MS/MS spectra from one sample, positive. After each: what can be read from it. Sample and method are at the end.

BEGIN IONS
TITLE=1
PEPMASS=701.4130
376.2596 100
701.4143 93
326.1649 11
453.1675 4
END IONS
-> Formula: undetermined. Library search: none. tR 37 s.

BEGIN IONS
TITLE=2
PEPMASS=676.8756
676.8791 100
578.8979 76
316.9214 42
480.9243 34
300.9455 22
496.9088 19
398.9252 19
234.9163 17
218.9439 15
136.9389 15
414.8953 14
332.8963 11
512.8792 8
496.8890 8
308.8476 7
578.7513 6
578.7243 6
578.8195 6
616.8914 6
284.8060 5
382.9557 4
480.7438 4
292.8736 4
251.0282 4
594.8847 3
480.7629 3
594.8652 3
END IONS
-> Reads as inorganic or metal-containing ion. tR 27 s.

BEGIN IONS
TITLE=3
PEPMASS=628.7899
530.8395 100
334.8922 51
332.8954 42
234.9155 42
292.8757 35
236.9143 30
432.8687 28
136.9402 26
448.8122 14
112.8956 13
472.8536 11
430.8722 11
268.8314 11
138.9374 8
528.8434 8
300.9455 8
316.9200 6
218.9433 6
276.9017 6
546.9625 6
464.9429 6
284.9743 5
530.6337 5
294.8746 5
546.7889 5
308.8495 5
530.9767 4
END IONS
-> Reads as inorganic or metal-containing ion. tR 25 s.

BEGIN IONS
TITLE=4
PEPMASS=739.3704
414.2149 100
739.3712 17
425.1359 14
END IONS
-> Ranked ion formulas (unconfirmed): C43H55N4O3S2+ (score 0.18, explains 100%). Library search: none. tR 35 s.

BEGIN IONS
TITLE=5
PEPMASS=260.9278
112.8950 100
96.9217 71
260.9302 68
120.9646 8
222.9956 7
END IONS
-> Reads as inorganic or metal-containing ion. tR 24 s.

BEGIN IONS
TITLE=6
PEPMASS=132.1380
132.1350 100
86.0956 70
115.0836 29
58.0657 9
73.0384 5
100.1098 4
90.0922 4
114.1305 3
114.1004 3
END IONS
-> Neutral losses: C2H6O to 86.0956. By mass alone: 90.0922 C4H12NO+, 86.0956 C5H12N+, 58.0657 C3H8N+. Possible markers: 86.0956 (leucine or isoleucine immonium). Formula: undetermined. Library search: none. tR 8 s.

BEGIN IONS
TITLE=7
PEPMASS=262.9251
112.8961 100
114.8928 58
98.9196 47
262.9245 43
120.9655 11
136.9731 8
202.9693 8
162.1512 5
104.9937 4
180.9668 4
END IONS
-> Reads as inorganic or metal-containing ion. tR 24 s.

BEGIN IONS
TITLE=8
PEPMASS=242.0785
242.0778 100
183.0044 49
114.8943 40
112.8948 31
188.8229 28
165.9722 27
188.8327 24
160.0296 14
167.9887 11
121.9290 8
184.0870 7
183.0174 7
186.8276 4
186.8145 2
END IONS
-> Ion formula C9H17KNO4+; adduct and structure open. This ion alone may not settle the call. tR 23 s.

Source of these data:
Organism: Mus musculus
Strain: C57BL/6
Treatment: high-fat diet
Time: 16 weeks of age
Material: dorsal root ganglia
Title: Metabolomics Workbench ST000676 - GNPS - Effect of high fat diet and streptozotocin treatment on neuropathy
